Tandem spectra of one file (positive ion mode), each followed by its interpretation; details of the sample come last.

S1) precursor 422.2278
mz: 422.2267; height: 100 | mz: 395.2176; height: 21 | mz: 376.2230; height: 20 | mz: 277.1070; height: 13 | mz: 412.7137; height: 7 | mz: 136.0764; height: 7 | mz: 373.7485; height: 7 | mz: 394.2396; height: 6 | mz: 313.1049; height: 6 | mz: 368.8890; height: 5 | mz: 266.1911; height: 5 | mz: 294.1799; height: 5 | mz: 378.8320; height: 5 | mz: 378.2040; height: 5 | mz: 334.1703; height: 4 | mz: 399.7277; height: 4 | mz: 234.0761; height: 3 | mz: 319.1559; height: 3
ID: Neutral losses: HCN to 395.2176. No confident formula. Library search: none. RT = 8.9 min

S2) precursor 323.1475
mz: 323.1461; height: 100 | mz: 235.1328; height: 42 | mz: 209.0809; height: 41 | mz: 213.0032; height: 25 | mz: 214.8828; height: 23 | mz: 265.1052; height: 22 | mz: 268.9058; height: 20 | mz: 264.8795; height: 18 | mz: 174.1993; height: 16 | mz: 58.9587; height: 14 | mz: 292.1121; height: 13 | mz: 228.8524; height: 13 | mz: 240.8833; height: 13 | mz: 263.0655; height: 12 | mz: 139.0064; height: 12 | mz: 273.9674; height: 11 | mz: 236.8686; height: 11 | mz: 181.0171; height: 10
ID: Best ion formula, uncertain: C15H24NaO6+. RT = 7.6 min

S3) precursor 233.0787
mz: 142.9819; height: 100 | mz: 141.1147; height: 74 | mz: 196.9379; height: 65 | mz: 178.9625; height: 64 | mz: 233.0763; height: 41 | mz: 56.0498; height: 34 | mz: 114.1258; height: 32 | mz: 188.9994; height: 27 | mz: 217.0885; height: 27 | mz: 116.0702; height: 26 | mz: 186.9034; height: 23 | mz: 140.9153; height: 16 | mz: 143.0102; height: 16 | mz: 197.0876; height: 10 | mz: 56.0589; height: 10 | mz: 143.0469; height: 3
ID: No confident formula. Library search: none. RT = 10.3 min

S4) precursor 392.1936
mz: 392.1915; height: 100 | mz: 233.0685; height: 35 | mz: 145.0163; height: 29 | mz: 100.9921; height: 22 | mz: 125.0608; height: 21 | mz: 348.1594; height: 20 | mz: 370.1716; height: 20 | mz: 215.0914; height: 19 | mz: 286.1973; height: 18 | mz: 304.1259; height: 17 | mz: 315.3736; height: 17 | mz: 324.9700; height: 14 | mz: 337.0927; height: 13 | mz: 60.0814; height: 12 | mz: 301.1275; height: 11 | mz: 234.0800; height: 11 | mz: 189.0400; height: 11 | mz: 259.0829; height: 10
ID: Neutral losses: C3H9NO2 to 301.1275. No confident formula. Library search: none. RT = 10.1 min

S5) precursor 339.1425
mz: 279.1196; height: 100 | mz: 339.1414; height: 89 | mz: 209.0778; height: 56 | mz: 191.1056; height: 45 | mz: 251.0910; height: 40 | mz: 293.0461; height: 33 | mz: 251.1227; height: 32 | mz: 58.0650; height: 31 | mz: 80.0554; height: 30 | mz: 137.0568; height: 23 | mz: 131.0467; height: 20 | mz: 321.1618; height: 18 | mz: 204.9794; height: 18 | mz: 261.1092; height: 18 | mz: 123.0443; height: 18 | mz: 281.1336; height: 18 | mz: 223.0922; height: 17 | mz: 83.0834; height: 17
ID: Neutral losses: C2H4O2 to 279.1196. No confident formula. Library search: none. RT = 9.5 min

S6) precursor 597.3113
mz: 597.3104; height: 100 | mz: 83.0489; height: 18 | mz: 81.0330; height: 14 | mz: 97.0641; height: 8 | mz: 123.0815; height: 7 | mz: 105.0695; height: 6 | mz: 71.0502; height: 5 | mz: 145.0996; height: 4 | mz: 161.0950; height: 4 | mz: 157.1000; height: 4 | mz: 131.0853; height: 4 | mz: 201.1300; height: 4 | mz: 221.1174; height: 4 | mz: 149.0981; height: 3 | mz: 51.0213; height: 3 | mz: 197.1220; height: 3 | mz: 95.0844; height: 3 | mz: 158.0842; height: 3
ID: No confident formula. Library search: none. RT = 10.9 min

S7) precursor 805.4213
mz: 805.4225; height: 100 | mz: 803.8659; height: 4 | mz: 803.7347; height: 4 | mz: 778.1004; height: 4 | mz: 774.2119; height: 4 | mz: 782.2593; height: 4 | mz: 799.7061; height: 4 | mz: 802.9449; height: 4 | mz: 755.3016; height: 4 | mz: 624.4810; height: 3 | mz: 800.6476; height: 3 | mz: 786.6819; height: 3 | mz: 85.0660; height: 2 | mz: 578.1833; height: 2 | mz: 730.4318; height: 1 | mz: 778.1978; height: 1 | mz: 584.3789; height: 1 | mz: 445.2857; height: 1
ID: Best ion formula, uncertain: C34H70KO18+. Another ion of the same compound would help confirm this. RT = 10.3 min

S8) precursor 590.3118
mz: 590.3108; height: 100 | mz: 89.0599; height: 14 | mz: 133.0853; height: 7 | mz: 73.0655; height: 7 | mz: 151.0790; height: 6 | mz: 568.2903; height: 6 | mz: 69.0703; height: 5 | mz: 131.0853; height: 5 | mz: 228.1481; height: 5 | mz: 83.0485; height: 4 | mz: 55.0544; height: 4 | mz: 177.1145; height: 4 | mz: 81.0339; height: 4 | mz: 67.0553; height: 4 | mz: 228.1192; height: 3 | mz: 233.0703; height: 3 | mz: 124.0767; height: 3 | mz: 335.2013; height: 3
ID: No confident formula. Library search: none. RT = 11.4 min

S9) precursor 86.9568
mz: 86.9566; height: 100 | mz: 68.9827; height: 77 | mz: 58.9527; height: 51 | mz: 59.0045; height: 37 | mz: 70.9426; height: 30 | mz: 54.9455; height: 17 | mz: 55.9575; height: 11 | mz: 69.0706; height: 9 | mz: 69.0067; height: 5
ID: Reads as inorganic or metal-containing ion. Confidence 0.80. RT = 8.6 min

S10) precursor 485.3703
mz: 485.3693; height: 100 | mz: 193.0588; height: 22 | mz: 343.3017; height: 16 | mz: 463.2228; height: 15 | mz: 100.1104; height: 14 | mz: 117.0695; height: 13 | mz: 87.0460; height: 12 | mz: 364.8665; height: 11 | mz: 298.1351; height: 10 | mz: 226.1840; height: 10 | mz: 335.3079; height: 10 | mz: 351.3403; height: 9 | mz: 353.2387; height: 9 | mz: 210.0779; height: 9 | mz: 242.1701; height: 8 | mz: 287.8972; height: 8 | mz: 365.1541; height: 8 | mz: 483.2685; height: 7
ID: No confident formula. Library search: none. RT = 8.9 min

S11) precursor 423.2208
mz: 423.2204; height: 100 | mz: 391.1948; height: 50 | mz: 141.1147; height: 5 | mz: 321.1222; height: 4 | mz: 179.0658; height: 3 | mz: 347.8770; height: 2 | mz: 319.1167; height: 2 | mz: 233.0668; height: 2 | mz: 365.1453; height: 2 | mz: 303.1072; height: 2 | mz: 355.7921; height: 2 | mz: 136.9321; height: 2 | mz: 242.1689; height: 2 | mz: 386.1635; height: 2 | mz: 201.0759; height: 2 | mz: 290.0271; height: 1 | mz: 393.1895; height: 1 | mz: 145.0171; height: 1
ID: Best ion formula, uncertain: C26H32ClN2O+. Likely class: Triphenyl compounds. Confidence 0.59. RT = 7.6 min.
Peak formulas, by exact mass: 391.1948: C25H28ClN2+; 423.2204: precursor
Structure candidates for C26H31ClN2O [M+H]+, most likely first: CCNc1ccc(C(OC)(c2ccc(NCC)c(C)c2)c2ccccc2Cl)cc1C, p=0.38; none of these, p=0.62

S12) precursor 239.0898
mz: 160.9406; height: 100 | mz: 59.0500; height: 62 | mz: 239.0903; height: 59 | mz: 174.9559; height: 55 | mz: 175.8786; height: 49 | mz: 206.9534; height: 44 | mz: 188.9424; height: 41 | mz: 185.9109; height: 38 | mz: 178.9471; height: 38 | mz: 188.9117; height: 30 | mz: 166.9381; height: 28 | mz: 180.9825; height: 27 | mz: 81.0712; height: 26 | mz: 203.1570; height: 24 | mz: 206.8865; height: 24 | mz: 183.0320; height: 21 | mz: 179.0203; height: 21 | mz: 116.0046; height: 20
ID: No confident formula. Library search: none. RT = 7.7 min

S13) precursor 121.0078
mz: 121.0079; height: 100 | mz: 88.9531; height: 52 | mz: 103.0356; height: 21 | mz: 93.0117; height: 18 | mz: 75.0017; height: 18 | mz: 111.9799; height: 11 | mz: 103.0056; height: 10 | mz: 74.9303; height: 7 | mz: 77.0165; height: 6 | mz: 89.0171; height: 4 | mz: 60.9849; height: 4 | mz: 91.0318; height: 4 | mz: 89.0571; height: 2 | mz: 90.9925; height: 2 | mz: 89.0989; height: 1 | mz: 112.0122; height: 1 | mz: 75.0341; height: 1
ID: Reads as inorganic or metal-containing ion. A better scan would help confirm this. Confidence 0.78. RT = 9.8 min

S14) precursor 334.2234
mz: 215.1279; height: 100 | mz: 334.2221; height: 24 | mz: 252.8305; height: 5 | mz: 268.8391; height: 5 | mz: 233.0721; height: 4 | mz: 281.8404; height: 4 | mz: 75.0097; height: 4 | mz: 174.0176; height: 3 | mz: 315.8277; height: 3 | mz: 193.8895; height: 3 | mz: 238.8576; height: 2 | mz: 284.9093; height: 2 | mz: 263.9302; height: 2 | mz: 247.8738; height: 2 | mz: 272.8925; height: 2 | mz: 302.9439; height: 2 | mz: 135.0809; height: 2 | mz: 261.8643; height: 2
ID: Tentative formulas, best first: C16H32NO6+ (score 0.25, explains 36%). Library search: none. RT = 7.7 min

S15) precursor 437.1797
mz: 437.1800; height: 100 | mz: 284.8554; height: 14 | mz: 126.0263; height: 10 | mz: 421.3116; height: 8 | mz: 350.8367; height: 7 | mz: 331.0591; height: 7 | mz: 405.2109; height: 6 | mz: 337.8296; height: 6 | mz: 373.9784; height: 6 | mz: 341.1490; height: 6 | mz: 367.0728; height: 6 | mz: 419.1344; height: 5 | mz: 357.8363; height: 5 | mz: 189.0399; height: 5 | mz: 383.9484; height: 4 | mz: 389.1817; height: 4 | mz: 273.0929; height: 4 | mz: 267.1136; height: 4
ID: Best ion formula, uncertain: C17H34KO10+. Another ion of the same compound would help confirm this. RT = 8.3 min

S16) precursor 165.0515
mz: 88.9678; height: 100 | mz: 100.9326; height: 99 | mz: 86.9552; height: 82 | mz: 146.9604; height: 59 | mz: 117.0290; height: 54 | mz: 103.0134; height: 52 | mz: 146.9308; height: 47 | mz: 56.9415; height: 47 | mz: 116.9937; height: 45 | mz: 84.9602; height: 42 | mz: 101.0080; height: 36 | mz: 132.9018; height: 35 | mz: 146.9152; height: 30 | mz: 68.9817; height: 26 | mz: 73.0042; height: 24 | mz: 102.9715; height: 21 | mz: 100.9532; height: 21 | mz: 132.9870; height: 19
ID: No confident formula. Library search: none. RT = 9.3 min

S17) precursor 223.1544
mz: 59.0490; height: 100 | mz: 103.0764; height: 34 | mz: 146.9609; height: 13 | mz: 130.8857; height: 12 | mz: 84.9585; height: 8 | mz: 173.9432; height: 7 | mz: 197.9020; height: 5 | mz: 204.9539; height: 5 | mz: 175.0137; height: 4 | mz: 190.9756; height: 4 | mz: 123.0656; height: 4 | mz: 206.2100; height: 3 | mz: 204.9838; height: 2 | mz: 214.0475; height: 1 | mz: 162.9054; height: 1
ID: [M+H]+ of C10H22O5; a weak lead is Tetraglyme, COCCOCCOCCOCCOC or something close to it. Likely class: Organooxygen compounds. Confidence 0.60. RT = 7.7 min.
Peak formulas, by exact mass: 59.0490: C3H7O+; 103.0764: C5H11O2+
Structure candidates for C10H22O5 [M+H]+, most likely first: Tetraglyme, COCCOCCOCCOCCOC, p=0.47; none of these, p=0.53

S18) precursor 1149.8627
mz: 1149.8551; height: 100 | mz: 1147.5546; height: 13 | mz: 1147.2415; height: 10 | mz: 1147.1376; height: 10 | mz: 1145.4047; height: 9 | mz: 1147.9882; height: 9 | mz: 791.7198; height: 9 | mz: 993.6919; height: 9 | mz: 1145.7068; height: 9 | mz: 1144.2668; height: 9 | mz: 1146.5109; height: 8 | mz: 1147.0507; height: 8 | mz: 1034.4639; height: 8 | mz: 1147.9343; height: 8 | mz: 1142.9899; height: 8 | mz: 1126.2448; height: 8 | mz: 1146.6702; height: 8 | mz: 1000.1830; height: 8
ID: Best ion formula, uncertain: C69H118N2O9P+. RT = 11.0 min

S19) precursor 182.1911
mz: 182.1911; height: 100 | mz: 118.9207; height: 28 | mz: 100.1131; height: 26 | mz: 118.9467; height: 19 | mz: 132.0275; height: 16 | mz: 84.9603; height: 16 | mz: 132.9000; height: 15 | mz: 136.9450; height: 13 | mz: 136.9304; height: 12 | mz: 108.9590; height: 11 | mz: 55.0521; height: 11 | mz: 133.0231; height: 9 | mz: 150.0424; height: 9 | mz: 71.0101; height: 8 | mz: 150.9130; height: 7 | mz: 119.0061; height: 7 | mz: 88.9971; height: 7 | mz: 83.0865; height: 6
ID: Best ion formula, uncertain: C12H24N+. Much of the strong signal is not assigned to this ion. RT = 8.5 min

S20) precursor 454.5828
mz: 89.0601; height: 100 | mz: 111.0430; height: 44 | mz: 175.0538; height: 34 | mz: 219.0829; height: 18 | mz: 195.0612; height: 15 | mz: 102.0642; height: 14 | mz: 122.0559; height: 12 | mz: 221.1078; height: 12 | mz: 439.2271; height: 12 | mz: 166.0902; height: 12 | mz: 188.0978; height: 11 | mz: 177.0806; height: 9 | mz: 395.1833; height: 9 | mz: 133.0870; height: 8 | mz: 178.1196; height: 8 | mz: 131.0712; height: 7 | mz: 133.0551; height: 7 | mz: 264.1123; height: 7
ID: No confident formula. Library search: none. RT = 11.8 min

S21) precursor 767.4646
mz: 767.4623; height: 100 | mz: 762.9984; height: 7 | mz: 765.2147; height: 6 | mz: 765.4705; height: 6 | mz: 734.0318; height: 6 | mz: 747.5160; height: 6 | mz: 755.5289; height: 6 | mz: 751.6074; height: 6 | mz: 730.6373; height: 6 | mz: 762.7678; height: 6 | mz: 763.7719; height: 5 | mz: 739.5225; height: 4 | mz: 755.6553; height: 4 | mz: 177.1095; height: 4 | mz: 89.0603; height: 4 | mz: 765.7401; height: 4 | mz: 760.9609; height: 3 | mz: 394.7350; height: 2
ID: Best ion formula, uncertain: C34H71O18+. Another ion of the same compound would help confirm this. RT = 10.3 min

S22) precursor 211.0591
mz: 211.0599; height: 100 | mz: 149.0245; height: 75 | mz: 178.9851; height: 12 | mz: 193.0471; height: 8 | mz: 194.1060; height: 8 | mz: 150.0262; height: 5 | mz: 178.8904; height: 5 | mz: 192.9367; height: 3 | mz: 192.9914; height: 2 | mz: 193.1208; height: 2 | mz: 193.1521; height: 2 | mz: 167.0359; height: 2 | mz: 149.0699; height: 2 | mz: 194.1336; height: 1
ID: Neutral losses: H2O to 193.0471. Tentative formulas, best first: C9H8N4NaO+ (score 0.23, explains 31%). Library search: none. RT = 8.7 min

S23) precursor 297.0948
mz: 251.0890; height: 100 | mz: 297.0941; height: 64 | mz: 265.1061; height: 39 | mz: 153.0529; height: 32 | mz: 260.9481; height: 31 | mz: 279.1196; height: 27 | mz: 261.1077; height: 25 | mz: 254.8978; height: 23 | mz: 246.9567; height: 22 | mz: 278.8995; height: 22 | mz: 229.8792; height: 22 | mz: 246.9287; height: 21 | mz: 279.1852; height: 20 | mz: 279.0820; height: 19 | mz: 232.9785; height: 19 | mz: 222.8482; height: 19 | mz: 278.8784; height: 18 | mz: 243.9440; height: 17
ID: Neutral losses: H2O to 279.0820, CH2O2 to 251.0890. No confident formula. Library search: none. RT = 7.5 min

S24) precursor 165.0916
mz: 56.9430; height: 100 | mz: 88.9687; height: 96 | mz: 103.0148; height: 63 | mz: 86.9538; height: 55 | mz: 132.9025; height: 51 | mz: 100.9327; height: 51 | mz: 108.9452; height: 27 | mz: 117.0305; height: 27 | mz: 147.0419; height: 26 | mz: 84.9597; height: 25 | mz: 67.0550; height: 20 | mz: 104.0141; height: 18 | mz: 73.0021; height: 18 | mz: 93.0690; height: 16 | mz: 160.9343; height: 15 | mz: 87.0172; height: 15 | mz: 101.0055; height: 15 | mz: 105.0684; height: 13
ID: Best ion formula, uncertain: C10H13O2+. Much of the strong signal is not assigned to this ion. RT = 9.2 min

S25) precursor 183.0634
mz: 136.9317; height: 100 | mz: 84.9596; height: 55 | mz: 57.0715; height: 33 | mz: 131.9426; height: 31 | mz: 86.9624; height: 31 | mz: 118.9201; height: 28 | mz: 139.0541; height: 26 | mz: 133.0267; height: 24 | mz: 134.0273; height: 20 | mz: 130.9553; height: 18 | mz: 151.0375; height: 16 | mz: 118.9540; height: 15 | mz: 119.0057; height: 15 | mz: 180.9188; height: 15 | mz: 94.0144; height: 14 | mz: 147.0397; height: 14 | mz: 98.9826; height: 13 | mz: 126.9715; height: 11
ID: Neutral losses: CH4O to 151.0375. No confident formula. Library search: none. RT = 8.8 min

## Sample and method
Source: Mus musculus
Instrument: 6545 Q-TOF LC/MS
Health: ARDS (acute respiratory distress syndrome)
Extract: chloroform-methanol-water (1:3:1)
Latitude and longitude as deposited: 40.00 N, 83.02 W
Treatment: IL-4 engineered extracellular vesicles
Material: bronchoalveolar lavage fluid
Project: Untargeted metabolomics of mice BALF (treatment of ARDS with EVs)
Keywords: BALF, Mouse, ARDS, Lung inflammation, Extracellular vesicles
